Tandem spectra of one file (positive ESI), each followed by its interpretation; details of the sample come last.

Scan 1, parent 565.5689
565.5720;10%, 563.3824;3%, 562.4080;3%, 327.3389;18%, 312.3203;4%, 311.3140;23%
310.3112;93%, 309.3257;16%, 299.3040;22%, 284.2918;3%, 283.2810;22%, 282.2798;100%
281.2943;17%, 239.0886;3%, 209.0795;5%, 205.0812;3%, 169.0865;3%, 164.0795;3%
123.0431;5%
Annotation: Best ion formula, uncertain: C36H73N2O2+. This spectrum alone may not be enough to confirm it. (p = 0.67). Elutes at 10.2 min.
Peaks:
  565.5720 C36H73N2O2+ (precursor)
  310.3112 C20H40NO+
  309.3257 C20H41N2+
  282.2798 C18H36NO+
  281.2943 C18H37N2+
Chance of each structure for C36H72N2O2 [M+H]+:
  10% N-[2-(hexadecanoylamino)ethyl]octadecanamide, CCCCCCCCCCCCCCCCCC(=O)NCCNC(=O)CCCCCCCCCCCCCCC
  4% CCCCCCCCCCCCCCCC(=O)NCCN(CC)C(=O)CCCCCCCCCCCCCCC (in silico)
  86% other

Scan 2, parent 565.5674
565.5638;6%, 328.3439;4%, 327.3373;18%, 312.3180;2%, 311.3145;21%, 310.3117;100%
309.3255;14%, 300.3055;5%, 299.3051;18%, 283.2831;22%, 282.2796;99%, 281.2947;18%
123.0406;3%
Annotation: Likely N-[2-(hexadecanoylamino)ethyl]octadecanamide, CCCCCCCCCCCCCCCCCC(=O)NCCNC(=O)CCCCCCCCCCCCCCC or a close isomer (C36H72N2O2, [M+H]+). (p = 0.73). Elutes at 10.2 min.
Peaks:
  565.5638 C36H73N2O2+ (precursor)
  327.3373 C20H43N2O+
  310.3117 C20H40NO+
  309.3255 C20H41N2+
  299.3051 C18H39N2O+
  282.2796 C18H36NO+
  281.2947 C18H37N2+
Chance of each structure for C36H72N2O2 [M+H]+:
  73% N-[2-(hexadecanoylamino)ethyl]octadecanamide, CCCCCCCCCCCCCCCCCC(=O)NCCNC(=O)CCCCCCCCCCCCCCC
  27% other

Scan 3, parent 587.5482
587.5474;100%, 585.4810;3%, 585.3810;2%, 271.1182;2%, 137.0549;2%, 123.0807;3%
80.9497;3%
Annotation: Ion formula C36H72N2NaO2+; adduct and structure open. Another ion of the same compound would help confirm this. Elutes at 10.2 min.

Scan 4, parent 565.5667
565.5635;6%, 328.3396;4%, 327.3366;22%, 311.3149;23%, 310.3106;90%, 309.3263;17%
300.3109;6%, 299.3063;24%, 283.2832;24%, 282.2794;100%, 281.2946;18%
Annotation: Likely N-[2-(hexadecanoylamino)ethyl]octadecanamide, CCCCCCCCCCCCCCCCCC(=O)NCCNC(=O)CCCCCCCCCCCCCCC or a close isomer (C36H72N2O2, [M+H]+). (p = 0.73). Elutes at 10.2 min.
Peaks:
  565.5635 C36H73N2O2+ (precursor)
  327.3366 C20H43N2O+
  310.3106 C20H40NO+
  309.3263 C20H41N2+
  299.3063 C18H39N2O+
  282.2794 C18H36NO+
  281.2946 C18H37N2+
Chance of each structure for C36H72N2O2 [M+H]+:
  73% N-[2-(hexadecanoylamino)ethyl]octadecanamide, CCCCCCCCCCCCCCCCCC(=O)NCCNC(=O)CCCCCCCCCCCCCCC
  27% other

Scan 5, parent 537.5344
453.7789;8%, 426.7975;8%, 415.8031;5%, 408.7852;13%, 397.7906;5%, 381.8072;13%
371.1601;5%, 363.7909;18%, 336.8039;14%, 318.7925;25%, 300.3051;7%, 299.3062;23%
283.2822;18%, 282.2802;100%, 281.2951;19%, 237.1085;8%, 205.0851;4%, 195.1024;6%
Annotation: Tentatively N-[2-(hexadecanoylamino)ethyl]hexadecanamide, CCCCCCCCCCCCCCCC(=O)NCCNC(=O)CCCCCCCCCCCCCCC or a related isomer (C34H68N2O2, [M+H]+). Likely class: Fatty Acyls. (p = 0.65). Elutes at 10.3 min.
Peaks:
  299.3062 C18H39N2O+
  282.2802 C18H36NO+
  281.2951 C18H37N2+
Chance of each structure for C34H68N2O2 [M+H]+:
  65% N-[2-(hexadecanoylamino)ethyl]hexadecanamide, CCCCCCCCCCCCCCCC(=O)NCCNC(=O)CCCCCCCCCCCCCCC
  35% other

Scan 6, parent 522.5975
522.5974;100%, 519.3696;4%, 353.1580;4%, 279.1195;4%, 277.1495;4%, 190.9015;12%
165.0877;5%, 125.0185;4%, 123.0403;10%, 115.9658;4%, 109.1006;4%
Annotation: Best ion formula, uncertain: C36H76N+. Elutes at 10.5 min.

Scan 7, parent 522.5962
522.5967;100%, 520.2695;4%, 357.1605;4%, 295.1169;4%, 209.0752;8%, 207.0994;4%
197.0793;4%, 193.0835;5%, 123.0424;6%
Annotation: Best ion formula, uncertain: C36H76N+. A better scan would help confirm this. Elutes at 10.7 min.

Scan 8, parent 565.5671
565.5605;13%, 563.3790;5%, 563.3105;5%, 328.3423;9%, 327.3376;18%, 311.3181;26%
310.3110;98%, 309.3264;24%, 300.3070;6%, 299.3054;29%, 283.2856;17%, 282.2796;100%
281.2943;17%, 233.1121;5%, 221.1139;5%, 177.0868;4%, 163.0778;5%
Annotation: Likely N-[2-(hexadecanoylamino)ethyl]octadecanamide, CCCCCCCCCCCCCCCCCC(=O)NCCNC(=O)CCCCCCCCCCCCCCC or a close isomer (C36H72N2O2, [M+H]+). (p = 0.73). Elutes at 10.8 min.
Peaks:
  565.5605 C36H73N2O2+ (precursor)
  327.3376 C20H43N2O+
  310.3110 C20H40NO+
  309.3264 C20H41N2+
  299.3054 C18H39N2O+
  282.2796 C18H36NO+
  281.2943 C18H37N2+
Chance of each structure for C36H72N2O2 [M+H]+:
  73% N-[2-(hexadecanoylamino)ethyl]octadecanamide, CCCCCCCCCCCCCCCCCC(=O)NCCNC(=O)CCCCCCCCCCCCCCC
  27% other

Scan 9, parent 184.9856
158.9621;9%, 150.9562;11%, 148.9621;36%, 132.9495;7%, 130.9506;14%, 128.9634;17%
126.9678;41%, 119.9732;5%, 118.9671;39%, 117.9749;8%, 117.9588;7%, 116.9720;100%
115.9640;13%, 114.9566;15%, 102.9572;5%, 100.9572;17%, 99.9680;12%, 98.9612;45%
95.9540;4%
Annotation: Likely inorganic or metal-containing ion. (p = 0.80). Elutes at 11.2 min.

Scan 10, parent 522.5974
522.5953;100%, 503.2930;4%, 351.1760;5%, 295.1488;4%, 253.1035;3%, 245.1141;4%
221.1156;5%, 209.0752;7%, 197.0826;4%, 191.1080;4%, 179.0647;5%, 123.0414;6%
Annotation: Best ion formula, uncertain: C36H76N+. Elutes at 11.5 min.

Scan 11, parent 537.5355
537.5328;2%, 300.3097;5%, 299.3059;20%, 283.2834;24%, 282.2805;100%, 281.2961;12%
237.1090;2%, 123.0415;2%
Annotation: Ion formula C34H69N2O2+; adduct and structure open. Elutes at 11.6 min.

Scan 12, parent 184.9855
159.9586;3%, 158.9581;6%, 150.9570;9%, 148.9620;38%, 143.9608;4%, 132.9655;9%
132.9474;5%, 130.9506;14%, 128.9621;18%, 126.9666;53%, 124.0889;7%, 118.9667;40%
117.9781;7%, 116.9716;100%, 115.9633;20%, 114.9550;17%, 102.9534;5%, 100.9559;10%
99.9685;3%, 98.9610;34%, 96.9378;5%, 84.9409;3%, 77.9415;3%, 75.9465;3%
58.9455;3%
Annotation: Likely inorganic or metal-containing ion. (p = 0.80). Elutes at 12.3 min.

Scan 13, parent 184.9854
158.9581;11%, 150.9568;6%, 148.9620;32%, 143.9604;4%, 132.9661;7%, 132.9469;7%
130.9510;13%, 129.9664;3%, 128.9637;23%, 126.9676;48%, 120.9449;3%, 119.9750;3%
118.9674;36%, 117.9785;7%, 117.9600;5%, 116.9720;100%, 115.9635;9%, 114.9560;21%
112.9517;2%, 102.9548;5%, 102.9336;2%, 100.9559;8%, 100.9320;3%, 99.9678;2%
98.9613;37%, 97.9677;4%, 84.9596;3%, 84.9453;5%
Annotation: Likely inorganic or metal-containing ion. (p = 0.80). Elutes at 12.3 min.

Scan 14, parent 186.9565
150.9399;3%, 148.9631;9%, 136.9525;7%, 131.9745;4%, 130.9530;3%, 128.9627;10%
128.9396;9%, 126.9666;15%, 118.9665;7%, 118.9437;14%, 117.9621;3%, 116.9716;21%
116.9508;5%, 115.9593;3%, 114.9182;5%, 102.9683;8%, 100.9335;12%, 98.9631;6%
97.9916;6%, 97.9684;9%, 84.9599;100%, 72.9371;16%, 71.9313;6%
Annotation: Likely inorganic or metal-containing ion. (p = 0.80). Elutes at 12.5 min.

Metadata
Source: Acinonyx jubatus
MS platform: maXis
Material: feces
Treatment: diet change to new meat diet
Health: healthy
Time: DAY 2
Method: C18 positive ESI maXis
Dataset: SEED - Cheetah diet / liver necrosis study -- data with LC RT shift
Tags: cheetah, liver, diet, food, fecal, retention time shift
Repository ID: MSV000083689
